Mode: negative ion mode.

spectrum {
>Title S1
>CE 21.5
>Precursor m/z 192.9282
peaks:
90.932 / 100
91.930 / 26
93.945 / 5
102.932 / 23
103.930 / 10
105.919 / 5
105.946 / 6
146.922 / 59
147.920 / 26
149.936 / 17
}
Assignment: Likely inorganic or metal-containing ion. Estimated probability 0.80. Observed at 3.5 min.

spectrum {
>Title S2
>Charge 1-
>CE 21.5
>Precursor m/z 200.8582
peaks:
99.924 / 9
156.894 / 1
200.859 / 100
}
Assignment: Likely inorganic or metal-containing ion. A better scan would help confirm this. Estimated probability 0.78. Observed at 3.5 min.

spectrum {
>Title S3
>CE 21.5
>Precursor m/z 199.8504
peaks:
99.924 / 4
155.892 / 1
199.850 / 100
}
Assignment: Likely inorganic or metal-containing ion. A better scan would help confirm this. Estimated probability 0.78. Observed at 3.5 min.

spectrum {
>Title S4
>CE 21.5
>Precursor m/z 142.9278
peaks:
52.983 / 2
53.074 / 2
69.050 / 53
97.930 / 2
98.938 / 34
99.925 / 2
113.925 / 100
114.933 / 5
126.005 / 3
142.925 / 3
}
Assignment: Likely inorganic or metal-containing ion. A better scan would help confirm this. Estimated probability 0.78. Observed at 3.5 min.

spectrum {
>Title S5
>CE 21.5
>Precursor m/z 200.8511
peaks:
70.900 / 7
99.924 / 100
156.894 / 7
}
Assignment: Likely inorganic or metal-containing ion. Estimated probability 0.80. The spectrum may be mixed. Observed at 3.5 min.

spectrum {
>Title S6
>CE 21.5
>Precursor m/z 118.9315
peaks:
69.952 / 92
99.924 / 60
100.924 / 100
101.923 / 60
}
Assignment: Likely inorganic or metal-containing ion. Estimated probability 0.80. The spectrum may be mixed. Observed at 3.5 min.

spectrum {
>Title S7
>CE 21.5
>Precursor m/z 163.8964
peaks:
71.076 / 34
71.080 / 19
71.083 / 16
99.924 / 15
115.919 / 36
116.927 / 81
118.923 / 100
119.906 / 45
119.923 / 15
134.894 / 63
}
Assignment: Likely inorganic or metal-containing ion. Estimated probability 0.80. Observed at 3.5 min.

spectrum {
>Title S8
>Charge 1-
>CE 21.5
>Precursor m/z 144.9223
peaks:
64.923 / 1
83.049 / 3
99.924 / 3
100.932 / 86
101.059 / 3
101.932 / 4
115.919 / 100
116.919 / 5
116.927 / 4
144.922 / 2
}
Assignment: Likely inorganic or metal-containing ion. Estimated probability 0.80. Observed at 3.5 min.

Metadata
Organism: Solanum lycopersicum
MS platform: Thermo Q Exactive Plus Orbitrap
Study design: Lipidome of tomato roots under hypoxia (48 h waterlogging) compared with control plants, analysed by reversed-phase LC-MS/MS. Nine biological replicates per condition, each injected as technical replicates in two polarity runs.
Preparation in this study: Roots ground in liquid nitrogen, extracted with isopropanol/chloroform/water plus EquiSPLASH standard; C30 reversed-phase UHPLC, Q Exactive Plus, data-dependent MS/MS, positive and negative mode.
Method: C30 reversed phase, negative mode
Treatment: hypoxia (48 h waterlogging)
Material: roots
Extract: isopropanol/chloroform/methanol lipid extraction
Strain: Moneymaker
Title: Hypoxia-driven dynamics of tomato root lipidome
